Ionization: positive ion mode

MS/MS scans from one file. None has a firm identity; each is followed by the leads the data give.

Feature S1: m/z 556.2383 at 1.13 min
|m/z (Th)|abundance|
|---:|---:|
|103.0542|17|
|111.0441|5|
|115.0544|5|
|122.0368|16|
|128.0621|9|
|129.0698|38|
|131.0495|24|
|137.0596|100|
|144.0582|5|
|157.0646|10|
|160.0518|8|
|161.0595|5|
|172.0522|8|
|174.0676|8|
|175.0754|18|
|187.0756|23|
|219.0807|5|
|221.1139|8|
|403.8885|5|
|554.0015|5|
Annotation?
[M+NH4]+ of C26H34O12; a weak lead is COc1cc(C2OCC(C(O)c3ccc(OC4OC(CO)C(O)C(O)C4O)c(OC)c3)C2CO)ccc1O or something close to it. Class: Lignan glycosides.
Peak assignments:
- 103.0542 = C8H7+
- 111.0441 = C6H7O2+
- 115.0544 = C9H7+
- 122.0368 = C7H6O2+•
- 129.0698 = C10H9+
- 131.0495 = C9H7O+
- 137.0596 = C8H9O2+
- 157.0646 = C11H9O+
- 161.0595 = C10H9O2+
- 175.0754 = C11H11O2+
- 187.0756 = C12H11O2+
- 219.0807 = C16H11O+
Candidates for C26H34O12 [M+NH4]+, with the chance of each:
- 19% Tanegoside (Not validated), COc1cc(C2OCC(C(OC3OC(CO)C(O)C(O)C3O)c3ccc(O)c(OC)c3)C2CO)ccc1O
- 9% COc1cc(C(O)C2COC(c3ccc(OC4OC(CO)C(O)C(O)C4O)c(OC)c3)C2CO)ccc1O
- 4% COc1cc(C2OCC(C(O)c3ccc(OC4OC(CO)C(O)C(O)C4O)c(OC)c3)C2CO)ccc1O
- 68% other

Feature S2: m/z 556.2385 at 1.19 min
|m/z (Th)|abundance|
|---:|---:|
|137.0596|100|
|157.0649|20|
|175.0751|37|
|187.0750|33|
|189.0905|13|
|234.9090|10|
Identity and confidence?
[M+NH4]+ of C26H34O12; a weak lead is COc1cc(C2OCC(C(O)c3ccc(OC4OC(CO)C(O)C(O)C4O)c(OC)c3)C2CO)ccc1O or something close to it. Class: Lignan glycosides.
Peak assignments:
- 137.0596 = C8H9O2+
- 157.0649 = C11H9O+
- 175.0751 = C11H11O2+
- 187.0750 = C12H11O2+
- 189.0905 = C12H13O2+

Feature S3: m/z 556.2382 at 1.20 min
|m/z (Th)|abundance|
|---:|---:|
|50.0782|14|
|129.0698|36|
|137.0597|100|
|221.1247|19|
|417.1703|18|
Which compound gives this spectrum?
[M+NH4]+ of C26H34O12; a weak lead is COc1cc(C2OCC(C(O)c3ccc(OC4OC(CO)C(O)C(O)C4O)c(OC)c3)C2CO)ccc1O or something close to it. Class: Lignan glycosides. This scan alone may not settle the call.
Peak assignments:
- 129.0698 = C10H9+
- 137.0597 = C8H9O2+

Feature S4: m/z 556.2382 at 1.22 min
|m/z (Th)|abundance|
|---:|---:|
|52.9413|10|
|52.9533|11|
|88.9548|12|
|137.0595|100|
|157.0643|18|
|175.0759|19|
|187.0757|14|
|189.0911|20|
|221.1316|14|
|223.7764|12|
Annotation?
[M+NH4]+ of C26H34O12; a weak lead is COc1cc(C2OCC(C(O)c3ccc(OC4OC(CO)C(O)C(O)C4O)c(OC)c3)C2CO)ccc1O or something close to it. Class: Lignan glycosides.
Peak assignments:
- 137.0595 = C8H9O2+
- 157.0643 = C11H9O+
- 175.0759 = C11H11O2+
- 187.0757 = C12H11O2+
- 189.0911 = C12H13O2+
- 221.1316 = C17H17+

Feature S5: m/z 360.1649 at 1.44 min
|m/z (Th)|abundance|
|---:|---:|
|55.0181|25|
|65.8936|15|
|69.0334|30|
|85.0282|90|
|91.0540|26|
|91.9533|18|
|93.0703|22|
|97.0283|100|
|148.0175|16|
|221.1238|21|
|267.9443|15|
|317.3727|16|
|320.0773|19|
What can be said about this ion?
Composition C16H26NO8+; not identified further. This scan alone may not settle the call.
Peak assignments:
- 55.0181 = C3H3O+
- 69.0334 = C4H5O+
- 85.0282 = C4H5O2+
- 91.0540 = C7H7+
- 93.0703 = C7H9+
- 97.0283 = C5H5O2+

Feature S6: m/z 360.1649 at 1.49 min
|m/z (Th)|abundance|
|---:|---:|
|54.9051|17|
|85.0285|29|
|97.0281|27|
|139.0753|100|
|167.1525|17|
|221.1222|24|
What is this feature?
Likely formula C16H22O8 ([M+NH4]+, ion C16H26NO8+).
Peak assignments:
- 85.0285 = C4H5O2+
- 97.0281 = C5H5O2+
- 139.0753 = C8H11O2+

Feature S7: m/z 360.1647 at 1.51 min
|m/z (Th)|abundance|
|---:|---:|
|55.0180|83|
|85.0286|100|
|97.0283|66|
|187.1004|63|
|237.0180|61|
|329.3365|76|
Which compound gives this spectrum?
Composition C16H26NO8+; not identified further. This scan alone may not settle the call.
Peak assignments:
- 55.0180 = C3H3O+
- 85.0286 = C4H5O2+
- 97.0283 = C5H5O2+

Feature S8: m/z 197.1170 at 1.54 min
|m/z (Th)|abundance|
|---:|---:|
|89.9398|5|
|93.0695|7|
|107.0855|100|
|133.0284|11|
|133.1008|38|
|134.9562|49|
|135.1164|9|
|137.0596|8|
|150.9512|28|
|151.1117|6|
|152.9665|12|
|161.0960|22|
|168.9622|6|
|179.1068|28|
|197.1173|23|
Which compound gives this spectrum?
[M+H]+ of C11H16O3; best candidate, uncertain: Loliolide, CC1(C)CC(O)CC2(C)OC(=O)C=C12.
Peak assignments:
- 93.0695 = C7H9+
- 107.0855 = C8H11+
- 133.1008 = C10H13+
- 135.1164 = C10H15+
- 137.0596 = C8H9O2+
- 151.1117 = C10H15O+
- 161.0960 = C11H13O+
- 179.1068 = C11H15O2+
- 197.1173 = C11H17O3+ (precursor)
Candidates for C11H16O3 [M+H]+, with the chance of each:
- 58% Loliolide, CC1(C)CC(O)CC2(C)OC(=O)C=C12
- 7% 8-hydroxy-5,5-dimethyl-4-oxatricyclo[5.2.1.02,6]decan-3-one, CC1(C)OC(=O)C2C3CC(O)C(C3)C21
- 3% CC(C)(O)C1C2CC3OC(=O)C1C3C2
- 32% other

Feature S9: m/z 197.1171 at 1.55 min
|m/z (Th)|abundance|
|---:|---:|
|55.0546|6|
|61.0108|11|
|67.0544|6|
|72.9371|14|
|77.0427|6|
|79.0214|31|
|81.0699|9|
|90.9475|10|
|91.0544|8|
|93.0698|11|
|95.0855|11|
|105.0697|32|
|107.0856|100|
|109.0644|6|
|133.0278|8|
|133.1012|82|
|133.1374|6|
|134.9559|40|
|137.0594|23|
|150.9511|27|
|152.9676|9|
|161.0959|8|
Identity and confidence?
[M+H]+ of C11H16O3; best candidate, uncertain: Loliolide, CC1(C)CC(O)CC2(C)OC(=O)C=C12.
Peak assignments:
- 55.0546 = C4H7+
- 67.0544 = C5H7+
- 81.0699 = C6H9+
- 91.0544 = C7H7+
- 93.0698 = C7H9+
- 95.0855 = C7H11+
- 105.0697 = C8H9+
- 107.0856 = C8H11+
- 109.0644 = C7H9O+
- 133.1012 = C10H13+
- 137.0594 = C8H9O2+
- 161.0959 = C11H13O+
Candidates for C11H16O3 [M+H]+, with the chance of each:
- 56% Loliolide, CC1(C)CC(O)CC2(C)OC(=O)C=C12
- 7% 8-hydroxy-5,5-dimethyl-4-oxatricyclo[5.2.1.02,6]decan-3-one, CC1(C)OC(=O)C2C3CC(O)C(C3)C21
- 3% CC(C)(O)C1C2CC3OC(=O)C1C3C2
- 34% other

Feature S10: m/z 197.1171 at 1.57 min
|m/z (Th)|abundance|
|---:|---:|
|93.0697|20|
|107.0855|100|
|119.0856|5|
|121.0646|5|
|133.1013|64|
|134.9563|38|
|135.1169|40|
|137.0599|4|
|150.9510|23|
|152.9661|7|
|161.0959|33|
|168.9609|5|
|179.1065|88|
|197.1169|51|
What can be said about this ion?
[M+H]+ of C11H16O3, probably Loliolide, CC1(C)CC(O)CC2(C)OC(=O)C=C12. Class: Benzofurans.
Peak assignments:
- 93.0697 = C7H9+
- 107.0855 = C8H11+
- 119.0856 = C9H11+
- 121.0646 = C8H9O+
- 133.1013 = C10H13+
- 135.1169 = C10H15+
- 137.0599 = C8H9O2+
- 161.0959 = C11H13O+
- 179.1065 = C11H15O2+
- 197.1169 = C11H17O3+ (precursor)
Candidates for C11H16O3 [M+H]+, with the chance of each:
- 82% Loliolide, CC1(C)CC(O)CC2(C)OC(=O)C=C12
- 18% other

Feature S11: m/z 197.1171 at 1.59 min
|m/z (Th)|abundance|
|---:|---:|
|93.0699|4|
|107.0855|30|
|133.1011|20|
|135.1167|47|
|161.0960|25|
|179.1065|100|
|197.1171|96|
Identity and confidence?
[M+H]+ of C11H16O3, probably Loliolide, CC1(C)CC(O)CC2(C)OC(=O)C=C12. This scan alone may not settle the call.
Peak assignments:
- 93.0699 = C7H9+
- 107.0855 = C8H11+
- 133.1011 = C10H13+
- 135.1167 = C10H15+
- 161.0960 = C11H13O+
- 179.1065 = C11H15O2+
- 197.1171 = C11H17O3+ (precursor)
Candidates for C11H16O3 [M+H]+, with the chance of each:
- 79% Loliolide, CC1(C)CC(O)CC2(C)OC(=O)C=C12
- 21% other

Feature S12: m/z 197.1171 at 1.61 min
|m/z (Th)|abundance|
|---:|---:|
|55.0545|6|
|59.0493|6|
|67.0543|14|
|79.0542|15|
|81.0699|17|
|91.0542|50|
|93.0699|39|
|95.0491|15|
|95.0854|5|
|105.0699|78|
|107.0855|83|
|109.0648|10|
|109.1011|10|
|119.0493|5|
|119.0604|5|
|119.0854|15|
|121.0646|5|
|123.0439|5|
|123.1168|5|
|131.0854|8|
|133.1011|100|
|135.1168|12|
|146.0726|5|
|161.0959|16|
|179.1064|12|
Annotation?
[M+H]+ of C11H16O3, probably Loliolide, CC1(C)CC(O)CC2(C)OC(=O)C=C12.
Peak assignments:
- 55.0545 = C4H7+
- 59.0493 = C3H7O+
- 67.0543 = C5H7+
- 79.0542 = C6H7+
- 81.0699 = C6H9+
- 91.0542 = C7H7+
- 93.0699 = C7H9+
- 95.0491 = C6H7O+
- 95.0854 = C7H11+
- 105.0699 = C8H9+
- 107.0855 = C8H11+
- 109.0648 = C7H9O+
- 109.1011 = C8H13+
- 119.0493 = C8H7O+
- 119.0854 = C9H11+
- 121.0646 = C8H9O+
- 123.0439 = C7H7O2+
- 123.1168 = C9H15+
- 131.0854 = C10H11+
- 133.1011 = C10H13+
- 135.1168 = C10H15+
- 161.0959 = C11H13O+
- 179.1064 = C11H15O2+
Candidates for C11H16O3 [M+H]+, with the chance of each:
- 87% Loliolide, CC1(C)CC(O)CC2(C)OC(=O)C=C12
- 13% other

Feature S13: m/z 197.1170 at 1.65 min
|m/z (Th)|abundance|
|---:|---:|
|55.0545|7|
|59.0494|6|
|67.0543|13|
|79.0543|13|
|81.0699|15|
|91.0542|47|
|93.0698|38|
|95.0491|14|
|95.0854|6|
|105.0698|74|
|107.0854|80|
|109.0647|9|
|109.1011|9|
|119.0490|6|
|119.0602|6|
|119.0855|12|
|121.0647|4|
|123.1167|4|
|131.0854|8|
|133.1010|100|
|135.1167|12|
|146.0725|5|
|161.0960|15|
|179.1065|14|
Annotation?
[M+H]+ of C11H16O3, probably Loliolide, CC1(C)CC(O)CC2(C)OC(=O)C=C12.
Peak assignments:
- 55.0545 = C4H7+
- 59.0494 = C3H7O+
- 67.0543 = C5H7+
- 79.0543 = C6H7+
- 81.0699 = C6H9+
- 91.0542 = C7H7+
- 93.0698 = C7H9+
- 95.0491 = C6H7O+
- 95.0854 = C7H11+
- 105.0698 = C8H9+
- 107.0854 = C8H11+
- 109.0647 = C7H9O+
- 109.1011 = C8H13+
- 119.0490 = C8H7O+
- 119.0855 = C9H11+
- 121.0647 = C8H9O+
- 123.1167 = C9H15+
- 131.0854 = C10H11+
- 133.1010 = C10H13+
- 135.1167 = C10H15+
- 161.0960 = C11H13O+
- 179.1065 = C11H15O2+
Candidates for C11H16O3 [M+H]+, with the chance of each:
- 87% Loliolide, CC1(C)CC(O)CC2(C)OC(=O)C=C12
- 13% other

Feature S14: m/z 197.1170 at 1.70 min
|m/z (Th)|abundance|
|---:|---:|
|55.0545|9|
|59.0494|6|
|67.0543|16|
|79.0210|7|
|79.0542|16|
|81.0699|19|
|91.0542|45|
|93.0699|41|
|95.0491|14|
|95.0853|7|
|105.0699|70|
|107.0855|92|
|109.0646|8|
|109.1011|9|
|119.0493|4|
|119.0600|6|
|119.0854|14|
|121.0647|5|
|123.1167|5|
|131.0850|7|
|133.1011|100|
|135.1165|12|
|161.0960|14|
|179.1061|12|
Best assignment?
[M+H]+ of C11H16O3, probably Loliolide, CC1(C)CC(O)CC2(C)OC(=O)C=C12.
Peak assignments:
- 55.0545 = C4H7+
- 59.0494 = C3H7O+
- 67.0543 = C5H7+
- 79.0542 = C6H7+
- 81.0699 = C6H9+
- 91.0542 = C7H7+
- 93.0699 = C7H9+
- 95.0491 = C6H7O+
- 95.0853 = C7H11+
- 105.0699 = C8H9+
- 107.0855 = C8H11+
- 109.0646 = C7H9O+
- 109.1011 = C8H13+
- 119.0493 = C8H7O+
- 119.0854 = C9H11+
- 121.0647 = C8H9O+
- 123.1167 = C9H15+
- 131.0850 = C10H11+
- 133.1011 = C10H13+
- 135.1165 = C10H15+
- 161.0960 = C11H13O+
- 179.1061 = C11H15O2+
Candidates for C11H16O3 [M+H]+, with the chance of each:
- 85% Loliolide, CC1(C)CC(O)CC2(C)OC(=O)C=C12
- 15% other

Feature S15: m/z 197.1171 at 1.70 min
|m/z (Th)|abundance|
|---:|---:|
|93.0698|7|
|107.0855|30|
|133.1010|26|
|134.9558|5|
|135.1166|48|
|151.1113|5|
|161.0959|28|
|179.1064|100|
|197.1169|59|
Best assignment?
[M+H]+ of C11H16O3, probably Loliolide, CC1(C)CC(O)CC2(C)OC(=O)C=C12. Class: Benzofurans. This scan alone may not settle the call.
Peak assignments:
- 93.0698 = C7H9+
- 107.0855 = C8H11+
- 133.1010 = C10H13+
- 135.1166 = C10H15+
- 151.1113 = C10H15O+
- 161.0959 = C11H13O+
- 179.1064 = C11H15O2+
- 197.1169 = C11H17O3+ (precursor)
Candidates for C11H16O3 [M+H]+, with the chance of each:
- 79% Loliolide, CC1(C)CC(O)CC2(C)OC(=O)C=C12
- 21% other
